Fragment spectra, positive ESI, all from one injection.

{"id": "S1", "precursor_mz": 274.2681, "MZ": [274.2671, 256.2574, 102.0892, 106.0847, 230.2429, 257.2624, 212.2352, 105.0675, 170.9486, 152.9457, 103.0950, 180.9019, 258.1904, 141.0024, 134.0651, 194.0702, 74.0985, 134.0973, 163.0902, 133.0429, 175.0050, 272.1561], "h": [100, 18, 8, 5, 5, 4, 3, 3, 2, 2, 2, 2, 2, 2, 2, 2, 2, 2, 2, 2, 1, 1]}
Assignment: Losses from the precursor: H2O to 256.2574. Elutes at 7.0 min.

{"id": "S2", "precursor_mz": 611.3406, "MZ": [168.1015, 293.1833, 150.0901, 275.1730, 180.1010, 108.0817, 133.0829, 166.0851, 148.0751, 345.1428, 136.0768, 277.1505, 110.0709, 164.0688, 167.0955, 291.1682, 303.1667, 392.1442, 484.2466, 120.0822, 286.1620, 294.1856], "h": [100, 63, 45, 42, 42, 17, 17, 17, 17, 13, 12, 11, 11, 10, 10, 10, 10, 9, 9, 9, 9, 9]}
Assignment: Ion C33H47N4O7+, likely [M+H]+ of C33H46N4O7; structure open. A better scan would help confirm this. Elutes at 6.4 min.
Fragment ions: 392.1442 C18H22N3O7+ | 303.1667 C12H23N4O5+ | 277.1505 C10H21N4O5+ | 180.1010 C10H14NO2+ | 168.1015 C9H14NO2+ | 148.0751 C9H10NO+ | 136.0768 C8H10NO+ | 120.0822 C8H10N+ | 110.0709 C5H8N3+ | 108.0817 C7H10N+

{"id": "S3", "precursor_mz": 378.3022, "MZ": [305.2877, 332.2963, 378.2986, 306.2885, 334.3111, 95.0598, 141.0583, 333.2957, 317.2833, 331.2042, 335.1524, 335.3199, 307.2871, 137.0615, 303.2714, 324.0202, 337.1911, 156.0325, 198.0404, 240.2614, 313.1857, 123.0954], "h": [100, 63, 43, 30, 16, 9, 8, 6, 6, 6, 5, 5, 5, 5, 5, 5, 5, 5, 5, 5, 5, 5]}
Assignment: Losses from the precursor: CO2 to 334.3111, CH2O2 to 332.2963. Ranked ion formulas (unconfirmed): C23H40NO3+ (45% of fragment height). Elutes at 7.5 min.

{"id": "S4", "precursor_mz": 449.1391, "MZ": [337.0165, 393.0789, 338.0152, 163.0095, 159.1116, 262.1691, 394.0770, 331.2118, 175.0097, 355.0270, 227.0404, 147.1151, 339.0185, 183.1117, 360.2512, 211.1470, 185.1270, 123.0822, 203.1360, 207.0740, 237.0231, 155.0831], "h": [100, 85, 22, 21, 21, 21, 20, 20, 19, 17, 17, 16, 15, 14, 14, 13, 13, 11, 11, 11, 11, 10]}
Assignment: Losses from the precursor: C4H8 to 393.0789. Fragments with one fitting formula: 123.0822 C8H11O+. Elutes at 7.2 min.

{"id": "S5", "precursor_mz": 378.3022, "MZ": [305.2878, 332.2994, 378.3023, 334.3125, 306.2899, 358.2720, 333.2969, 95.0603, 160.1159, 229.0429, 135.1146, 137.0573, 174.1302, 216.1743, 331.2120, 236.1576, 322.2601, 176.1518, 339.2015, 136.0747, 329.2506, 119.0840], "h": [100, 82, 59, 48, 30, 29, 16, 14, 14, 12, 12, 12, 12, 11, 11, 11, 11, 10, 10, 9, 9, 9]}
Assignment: Losses from the precursor: CO2 to 334.3125, CH2O2 to 332.2994. Elutes at 7.6 min.

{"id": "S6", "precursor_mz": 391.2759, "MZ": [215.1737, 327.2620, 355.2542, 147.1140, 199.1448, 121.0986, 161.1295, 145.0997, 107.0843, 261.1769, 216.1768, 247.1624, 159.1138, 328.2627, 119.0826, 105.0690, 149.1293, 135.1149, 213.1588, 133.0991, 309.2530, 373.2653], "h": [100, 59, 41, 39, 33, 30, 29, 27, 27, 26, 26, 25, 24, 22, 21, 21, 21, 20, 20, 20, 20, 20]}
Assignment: Losses from the precursor: H2O to 373.2653, 2 H2O to 355.2542, CH2O2 + H2O to 327.2620. Elutes at 7.4 min.

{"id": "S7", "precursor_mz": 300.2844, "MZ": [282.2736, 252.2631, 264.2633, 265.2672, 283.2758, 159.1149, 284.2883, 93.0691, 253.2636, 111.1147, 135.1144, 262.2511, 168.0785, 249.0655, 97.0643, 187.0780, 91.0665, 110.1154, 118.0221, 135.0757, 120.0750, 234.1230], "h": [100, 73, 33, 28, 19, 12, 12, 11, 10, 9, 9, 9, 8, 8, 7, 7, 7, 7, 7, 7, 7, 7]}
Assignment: Losses from the precursor: H2O to 282.2736, 2 H2O to 264.2633. Elutes at 8.4 min.

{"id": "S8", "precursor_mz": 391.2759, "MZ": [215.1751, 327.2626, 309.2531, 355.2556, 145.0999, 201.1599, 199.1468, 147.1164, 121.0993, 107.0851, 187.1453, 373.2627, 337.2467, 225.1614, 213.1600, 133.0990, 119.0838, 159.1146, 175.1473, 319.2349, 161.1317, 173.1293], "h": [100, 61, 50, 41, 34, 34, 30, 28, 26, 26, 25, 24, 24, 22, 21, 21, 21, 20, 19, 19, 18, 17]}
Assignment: Losses from the precursor: H2O to 373.2627, 2 H2O to 355.2556, 3 H2O to 337.2467, CH2O2 + H2O to 327.2626. Elutes at 7.4 min.

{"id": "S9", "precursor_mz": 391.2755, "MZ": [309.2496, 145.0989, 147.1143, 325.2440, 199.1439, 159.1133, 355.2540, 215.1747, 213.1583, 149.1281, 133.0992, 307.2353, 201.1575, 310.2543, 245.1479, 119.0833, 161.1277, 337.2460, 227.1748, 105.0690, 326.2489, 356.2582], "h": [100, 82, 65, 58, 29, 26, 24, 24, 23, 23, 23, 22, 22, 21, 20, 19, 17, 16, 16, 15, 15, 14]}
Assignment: Losses from the precursor: 2 H2O to 355.2540, 3 H2O to 337.2460. Elutes at 8.0 min.

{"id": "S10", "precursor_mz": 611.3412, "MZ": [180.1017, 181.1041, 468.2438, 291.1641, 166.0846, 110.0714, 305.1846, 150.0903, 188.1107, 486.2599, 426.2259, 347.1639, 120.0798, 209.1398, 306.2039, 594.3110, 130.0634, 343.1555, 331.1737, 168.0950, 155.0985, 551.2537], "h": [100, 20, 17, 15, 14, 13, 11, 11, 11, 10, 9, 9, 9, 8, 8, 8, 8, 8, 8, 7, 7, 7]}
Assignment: Ion C33H47N4O7+, likely [M+H]+ of C33H46N4O7; structure open. A better scan would help confirm this. Elutes at 6.4 min.
Fragment ions: 594.3110 C33H44N3O7+ | 343.1555 C20H23O5+ | 291.1641 C11H23N4O5+ | 180.1017 C10H14NO2+ | 150.0903 C9H12NO+ | 130.0634 C9H8N+ | 120.0798 C8H10N+ | 110.0714 C5H8N3+

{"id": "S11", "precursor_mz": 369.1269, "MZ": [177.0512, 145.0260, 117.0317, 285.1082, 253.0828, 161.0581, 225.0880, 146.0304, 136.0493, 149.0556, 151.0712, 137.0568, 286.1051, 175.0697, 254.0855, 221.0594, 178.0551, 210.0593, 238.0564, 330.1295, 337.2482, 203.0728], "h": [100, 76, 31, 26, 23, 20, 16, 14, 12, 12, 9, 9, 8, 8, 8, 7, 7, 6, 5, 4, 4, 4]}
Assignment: Ranked ion formulas (unconfirmed): C14H22N2NaO8+ (94% of fragment height); C16H21N2O8+ (94% of fragment height). Elutes at 8.5 min.

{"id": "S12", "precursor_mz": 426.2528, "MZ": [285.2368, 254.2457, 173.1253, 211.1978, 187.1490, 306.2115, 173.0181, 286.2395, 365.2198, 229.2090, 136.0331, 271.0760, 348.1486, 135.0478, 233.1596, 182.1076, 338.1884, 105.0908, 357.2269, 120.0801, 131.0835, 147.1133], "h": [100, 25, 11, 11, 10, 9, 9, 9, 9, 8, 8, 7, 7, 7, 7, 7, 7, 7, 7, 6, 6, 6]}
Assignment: Losses from the precursor: C2H8NO4P to 285.2368. Fragments with one fitting formula: 105.0908 C5H13O2+. Elutes at 8.2 min.

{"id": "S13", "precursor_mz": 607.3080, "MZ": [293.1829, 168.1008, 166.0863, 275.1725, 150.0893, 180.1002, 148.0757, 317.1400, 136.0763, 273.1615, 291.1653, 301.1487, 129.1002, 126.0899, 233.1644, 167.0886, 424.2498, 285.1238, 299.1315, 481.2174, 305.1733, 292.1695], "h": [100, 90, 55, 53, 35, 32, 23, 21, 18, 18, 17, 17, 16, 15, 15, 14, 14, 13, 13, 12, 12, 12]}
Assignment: Tentative composition C33H43N4O7+. Elutes at 6.5 min.
Fragment ions: 424.2498 C26H34NO4+ | 301.1487 C12H21N4O5+ | 292.1695 C20H22NO+ | 291.1653 C11H23N4O5+ | 285.1238 C16H17N2O3+ | 233.1644 C14H21N2O+ | 166.0863 C9H12NO2+ | 148.0757 C9H10NO+ | 136.0763 C8H10NO+

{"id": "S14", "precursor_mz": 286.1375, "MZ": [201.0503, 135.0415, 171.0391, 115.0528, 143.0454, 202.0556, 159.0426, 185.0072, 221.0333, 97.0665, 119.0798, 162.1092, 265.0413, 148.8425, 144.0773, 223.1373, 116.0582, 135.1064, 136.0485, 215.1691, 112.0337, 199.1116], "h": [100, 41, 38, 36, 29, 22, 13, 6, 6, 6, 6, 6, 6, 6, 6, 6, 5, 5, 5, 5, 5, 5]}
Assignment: Fragments with one fitting formula: 119.0798 C4H11N2O2+, 97.0665 C6H9O+. Elutes at 7.6 min.

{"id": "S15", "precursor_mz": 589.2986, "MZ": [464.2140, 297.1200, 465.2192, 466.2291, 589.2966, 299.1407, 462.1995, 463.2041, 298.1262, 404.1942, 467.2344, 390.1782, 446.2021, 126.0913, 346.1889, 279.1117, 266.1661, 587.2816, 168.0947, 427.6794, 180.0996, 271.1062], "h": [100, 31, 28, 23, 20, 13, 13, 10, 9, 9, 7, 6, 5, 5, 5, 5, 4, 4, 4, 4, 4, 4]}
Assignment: Ion C33H41N4O6+, likely [M+H]+ of C33H40N4O6; structure open. Class: Tetrapyrroles and derivatives. Elutes at 6.3 min.
Fragment ions: 589.2966 C33H41N4O6+ precursor | 466.2291 C26H32N3O5+ | 464.2140 C26H30N3O5+ | 463.2041 C30H27N2O3+ | 462.1995 C26H28N3O5+ | 266.1661 C17H20N3+ | 126.0913 C7H12NO+
Ranked candidates for C33H40N4O6 [M+H]+: CCC1=C(C)C(C=c2[nH]c(=Cc3[nH]c(CC4NC(=O)C(C)=C4CC)c(C)c3CCC(=O)O)c(CCC(=O)O)c2C)=NC1=O 0.44 | not listed 0.56

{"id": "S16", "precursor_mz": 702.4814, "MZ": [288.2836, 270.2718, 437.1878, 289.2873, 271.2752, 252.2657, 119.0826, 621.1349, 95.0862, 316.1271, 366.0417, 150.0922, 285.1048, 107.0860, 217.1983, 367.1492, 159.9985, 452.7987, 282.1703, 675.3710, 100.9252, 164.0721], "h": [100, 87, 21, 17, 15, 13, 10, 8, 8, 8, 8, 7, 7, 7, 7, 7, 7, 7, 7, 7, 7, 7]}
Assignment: Fragments with one fitting formula: 107.0860 C8H11+, 95.0862 C7H11+. Elutes at 8.2 min.

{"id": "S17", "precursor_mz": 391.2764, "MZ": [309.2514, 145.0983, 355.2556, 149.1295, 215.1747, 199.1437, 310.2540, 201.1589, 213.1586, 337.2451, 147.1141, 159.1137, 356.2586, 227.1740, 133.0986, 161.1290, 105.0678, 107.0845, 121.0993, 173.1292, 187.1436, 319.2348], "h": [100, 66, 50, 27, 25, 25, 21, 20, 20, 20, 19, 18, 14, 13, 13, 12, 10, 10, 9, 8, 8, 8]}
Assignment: Losses from the precursor: 2 H2O to 355.2556, 3 H2O to 337.2451. Ranked ion formulas (unconfirmed): C19H39N2O6+ (93% of fragment height). Elutes at 7.9 min.

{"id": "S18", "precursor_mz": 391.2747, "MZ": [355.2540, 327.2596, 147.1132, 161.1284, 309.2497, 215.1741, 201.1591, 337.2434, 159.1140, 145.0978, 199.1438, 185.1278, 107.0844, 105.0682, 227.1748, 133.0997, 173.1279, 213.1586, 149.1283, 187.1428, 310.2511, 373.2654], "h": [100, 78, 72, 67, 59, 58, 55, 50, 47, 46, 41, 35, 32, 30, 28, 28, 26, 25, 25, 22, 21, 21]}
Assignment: Losses from the precursor: H2O to 373.2654, 2 H2O to 355.2540, 3 H2O to 337.2434, CH2O2 + H2O to 327.2596. Elutes at 7.5 min.

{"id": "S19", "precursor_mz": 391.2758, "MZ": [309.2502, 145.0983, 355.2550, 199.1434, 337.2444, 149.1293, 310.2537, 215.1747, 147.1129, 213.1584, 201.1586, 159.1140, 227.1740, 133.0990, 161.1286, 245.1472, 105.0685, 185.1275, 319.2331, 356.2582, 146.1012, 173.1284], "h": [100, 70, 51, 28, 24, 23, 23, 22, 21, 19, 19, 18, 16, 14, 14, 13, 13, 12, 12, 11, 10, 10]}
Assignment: Losses from the precursor: 2 H2O to 355.2550, 3 H2O to 337.2444. Elutes at 7.9 min.

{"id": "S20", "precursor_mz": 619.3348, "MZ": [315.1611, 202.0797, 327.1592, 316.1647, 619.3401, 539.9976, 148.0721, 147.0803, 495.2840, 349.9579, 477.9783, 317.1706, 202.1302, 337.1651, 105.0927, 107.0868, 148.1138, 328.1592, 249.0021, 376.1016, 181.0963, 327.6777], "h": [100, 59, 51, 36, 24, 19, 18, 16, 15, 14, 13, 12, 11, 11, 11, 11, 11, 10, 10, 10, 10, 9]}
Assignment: Fragments with one fitting formula: 107.0868 C8H11+, 105.0927 C5H13O2+. Elutes at 7.5 min.

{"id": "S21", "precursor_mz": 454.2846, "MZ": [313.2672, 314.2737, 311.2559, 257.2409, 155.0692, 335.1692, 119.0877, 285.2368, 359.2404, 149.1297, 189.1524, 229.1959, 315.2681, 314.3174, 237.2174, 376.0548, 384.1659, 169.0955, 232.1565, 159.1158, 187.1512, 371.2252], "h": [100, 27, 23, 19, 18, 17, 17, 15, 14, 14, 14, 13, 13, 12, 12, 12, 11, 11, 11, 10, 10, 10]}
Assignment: Losses from the precursor: C2H8NO4P to 313.2672. Elutes at 8.9 min.

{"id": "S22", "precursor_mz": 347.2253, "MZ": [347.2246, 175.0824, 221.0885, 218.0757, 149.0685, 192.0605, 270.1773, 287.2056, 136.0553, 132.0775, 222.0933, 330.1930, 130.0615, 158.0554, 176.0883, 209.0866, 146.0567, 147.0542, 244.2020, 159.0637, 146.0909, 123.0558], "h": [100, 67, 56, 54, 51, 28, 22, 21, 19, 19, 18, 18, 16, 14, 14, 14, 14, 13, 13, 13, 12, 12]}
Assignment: Losses from the precursor: C2H4O2 to 287.2056. Fragments with one fitting formula: 146.0909 C5H12N3O2+. Elutes at 7.1 min.

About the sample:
Organism or sample type: Homo sapiens
Acquired on: maXis
Study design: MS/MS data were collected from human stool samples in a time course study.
Sample: method: maXis instrument, MS/MS; material: stool
Study: Human Stool Study from Human Stool
Keywords: Human, Time Course, Stool
Accession: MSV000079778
